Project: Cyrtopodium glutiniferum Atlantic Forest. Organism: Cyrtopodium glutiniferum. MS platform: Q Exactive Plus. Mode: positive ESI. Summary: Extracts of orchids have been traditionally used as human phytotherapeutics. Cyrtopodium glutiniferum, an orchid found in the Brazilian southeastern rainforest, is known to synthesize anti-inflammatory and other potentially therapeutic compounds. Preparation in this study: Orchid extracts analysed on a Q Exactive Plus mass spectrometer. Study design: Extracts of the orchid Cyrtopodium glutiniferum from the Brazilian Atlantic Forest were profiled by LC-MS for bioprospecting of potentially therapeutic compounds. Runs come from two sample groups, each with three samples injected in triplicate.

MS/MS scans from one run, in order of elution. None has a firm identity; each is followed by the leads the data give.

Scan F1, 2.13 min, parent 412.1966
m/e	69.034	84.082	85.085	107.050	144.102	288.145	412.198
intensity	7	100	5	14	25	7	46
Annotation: Likely formula C20H29NO8 ([M+H]+, ion C20H30NO8+).
Peak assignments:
- 69.034 = C4H5O+
- 84.082 = C5H10N+
- 107.050 = C7H7O+
- 144.102 = C7H14NO2+
- 288.145 = C13H22NO6+
- 412.198 = C20H30NO8+ precursor

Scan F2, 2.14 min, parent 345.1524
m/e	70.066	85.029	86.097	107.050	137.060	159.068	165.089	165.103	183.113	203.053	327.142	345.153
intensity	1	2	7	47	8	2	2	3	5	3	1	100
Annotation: Candidate ion formulas, none certain: C12H21N6O6+ (95% of fragment height). The first would be C12H20N6O6 as [M+H]+. Assuming C12H21N6O6+: peaks explained: 183.113 C9H15N2O2+, 165.103 C9H13N2O+, 137.060 C8H9O2+, 107.050 C7H7O+, 86.097 C5H12N+. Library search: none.

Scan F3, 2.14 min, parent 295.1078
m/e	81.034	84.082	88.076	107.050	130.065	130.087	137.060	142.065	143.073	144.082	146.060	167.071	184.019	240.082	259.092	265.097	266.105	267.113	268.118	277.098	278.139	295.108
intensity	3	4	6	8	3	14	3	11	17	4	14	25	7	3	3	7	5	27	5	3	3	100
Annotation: Likely formula C17H14N2O3 ([M+H]+, ion C17H15N2O3+).
Peak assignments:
- 81.034 = C5H5O+
- 107.050 = C7H7O+
- 130.065 = C9H8N+
- 137.060 = C8H9O2+
- 142.065 = C10H8N+
- 143.073 = C10H9N+•
- 144.082 = C10H10N+
- 146.060 = C9H8NO+
- 167.071 = C9H11O3+
- 267.113 = C16H15N2O2+ (loss of CO)
- 277.098 = C17H13N2O2+ (loss of H2O)
- 295.108 = C17H15N2O3+ precursor

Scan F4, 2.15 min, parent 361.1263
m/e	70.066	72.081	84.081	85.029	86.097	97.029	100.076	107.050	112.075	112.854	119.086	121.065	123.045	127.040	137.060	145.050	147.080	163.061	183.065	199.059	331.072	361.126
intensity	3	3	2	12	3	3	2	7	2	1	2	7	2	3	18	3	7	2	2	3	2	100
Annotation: Low-mass fragments fit 163.061 C6H11O5+, 145.050 C6H9O4+, 127.040 C6H7O3+, 123.045 C7H7O2+, 121.065 C8H9O+, 119.086 C9H11+, 107.050 C7H7O+, 100.076 C5H10NO+, 97.029 C5H5O2+, 86.097 C5H12N+, 85.029 C4H5O2+, 84.081 C5H10N+, 72.081 C4H10N+, 70.066 C4H8N+. No formula scored well. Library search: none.

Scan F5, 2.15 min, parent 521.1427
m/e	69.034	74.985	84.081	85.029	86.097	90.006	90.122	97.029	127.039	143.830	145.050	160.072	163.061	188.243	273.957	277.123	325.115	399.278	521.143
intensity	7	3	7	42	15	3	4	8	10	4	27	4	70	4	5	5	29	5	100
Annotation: Low-mass fragments fit 163.061 C6H11O5+, 127.039 C6H7O3+, 97.029 C5H5O2+, 86.097 C5H12N+, 85.029 C4H5O2+, 84.081 C5H10N+, 69.034 C4H5O+. Candidate ion formulas, none certain: C15H31N4O12P2+ (83% of fragment height). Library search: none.

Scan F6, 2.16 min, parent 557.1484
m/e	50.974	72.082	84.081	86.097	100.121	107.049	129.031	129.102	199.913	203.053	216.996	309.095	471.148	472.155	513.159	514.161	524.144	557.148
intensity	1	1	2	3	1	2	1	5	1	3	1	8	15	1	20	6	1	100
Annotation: Losses from the precursor: CO2 to 513.159. Low-mass fragments fit 107.049 C7H7O+, 86.097 C5H12N+, 84.081 C5H10N+. No formula scored well. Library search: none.

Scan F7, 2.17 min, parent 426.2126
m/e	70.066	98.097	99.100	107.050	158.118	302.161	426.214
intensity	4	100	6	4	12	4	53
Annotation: Ion formula probably C21H32NO8+.
Peak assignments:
- 70.066 = C4H8N+
- 98.097 = C6H12N+
- 158.118 = C8H16NO2+
- 426.214 = C21H32NO8+ precursor

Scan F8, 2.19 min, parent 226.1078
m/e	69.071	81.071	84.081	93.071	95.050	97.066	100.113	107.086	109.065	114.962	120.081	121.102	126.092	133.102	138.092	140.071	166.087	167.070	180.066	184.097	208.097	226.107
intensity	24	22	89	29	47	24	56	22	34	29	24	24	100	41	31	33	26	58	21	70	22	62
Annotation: Ion formula probably C11H16NO4+.
Peak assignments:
- 69.071 = C5H9+
- 81.071 = C6H9+
- 84.081 = C5H10N+
- 93.071 = C7H9+
- 95.050 = C6H7O+
- 97.066 = C6H9O+
- 107.086 = C8H11+
- 109.065 = C7H9O+
- 120.081 = C8H10N+
- 121.102 = C9H13+
- 126.092 = C7H12NO+
- 133.102 = C10H13+ (loss of CH3NO4)
- 138.092 = C8H12NO+ (loss of C3H4O3)
- 140.071 = C7H10NO2+ (loss of C4H6O2)
- 166.087 = C9H12NO2+ (loss of C2H4O2)
- 167.070 = C9H11O3+ (loss of C2H5NO)
- 180.066 = C9H10NO3+ (loss of C2H6O)
- 184.097 = C9H14NO3+ (loss of C2H2O)
- 208.097 = C11H14NO3+ (loss of H2O)
- 226.107 = C11H16NO4+ precursor
